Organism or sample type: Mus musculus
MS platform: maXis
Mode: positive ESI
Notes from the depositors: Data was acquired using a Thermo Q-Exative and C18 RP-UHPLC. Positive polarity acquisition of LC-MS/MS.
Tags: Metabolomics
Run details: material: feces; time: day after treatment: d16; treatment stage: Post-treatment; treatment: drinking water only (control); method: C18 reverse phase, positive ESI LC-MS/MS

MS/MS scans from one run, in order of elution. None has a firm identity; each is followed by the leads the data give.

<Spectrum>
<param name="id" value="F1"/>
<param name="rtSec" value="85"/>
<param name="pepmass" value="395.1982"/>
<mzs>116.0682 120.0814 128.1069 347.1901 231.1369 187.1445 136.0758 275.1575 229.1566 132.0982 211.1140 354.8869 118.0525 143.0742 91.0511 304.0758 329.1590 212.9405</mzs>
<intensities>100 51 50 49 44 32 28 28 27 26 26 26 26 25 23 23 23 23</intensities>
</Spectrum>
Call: Fragments with one fitting formula: 136.0758 C8H10NO+, 128.1069 C7H14NO+. Possible markers: 136.0758 (tyrosine immonium).

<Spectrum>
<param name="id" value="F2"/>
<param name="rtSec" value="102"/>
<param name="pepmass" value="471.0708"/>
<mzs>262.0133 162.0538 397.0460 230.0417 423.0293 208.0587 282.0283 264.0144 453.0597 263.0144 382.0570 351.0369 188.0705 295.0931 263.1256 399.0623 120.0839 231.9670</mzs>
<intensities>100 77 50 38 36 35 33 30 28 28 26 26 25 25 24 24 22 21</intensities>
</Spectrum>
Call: Precursor loses H2O to 453.0597.

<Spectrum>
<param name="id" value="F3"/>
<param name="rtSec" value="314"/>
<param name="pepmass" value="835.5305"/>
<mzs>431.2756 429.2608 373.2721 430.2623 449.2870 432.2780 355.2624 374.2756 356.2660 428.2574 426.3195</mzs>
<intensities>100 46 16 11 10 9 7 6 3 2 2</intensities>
<ann>"C24H40NaO5+" "C24H38NaO5+" "C24H37O3+" "" "C24H42NaO6+" "" "C24H35O2+" "" "" "" ""</ann>
</Spectrum>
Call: Ion C48H76NaO10+, likely [2M+Na]+ of C24H38O5; structure open. Another ion of the same compound would help confirm this. (p = 0.75)

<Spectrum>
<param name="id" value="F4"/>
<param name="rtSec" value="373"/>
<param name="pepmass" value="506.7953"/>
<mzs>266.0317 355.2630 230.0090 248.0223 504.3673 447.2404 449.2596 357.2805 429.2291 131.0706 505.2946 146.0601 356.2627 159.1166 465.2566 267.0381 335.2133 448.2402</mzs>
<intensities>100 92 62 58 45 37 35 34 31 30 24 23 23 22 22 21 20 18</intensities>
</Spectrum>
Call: Fragments with one fitting formula: 159.1166 C12H15+.

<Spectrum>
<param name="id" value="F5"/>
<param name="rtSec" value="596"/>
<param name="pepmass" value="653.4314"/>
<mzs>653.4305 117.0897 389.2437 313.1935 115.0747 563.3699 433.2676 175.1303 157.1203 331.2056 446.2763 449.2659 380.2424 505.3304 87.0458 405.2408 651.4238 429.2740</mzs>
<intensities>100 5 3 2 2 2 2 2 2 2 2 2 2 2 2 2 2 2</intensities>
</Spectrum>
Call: Fragments with one fitting formula: 115.0747 C6H11O2+.
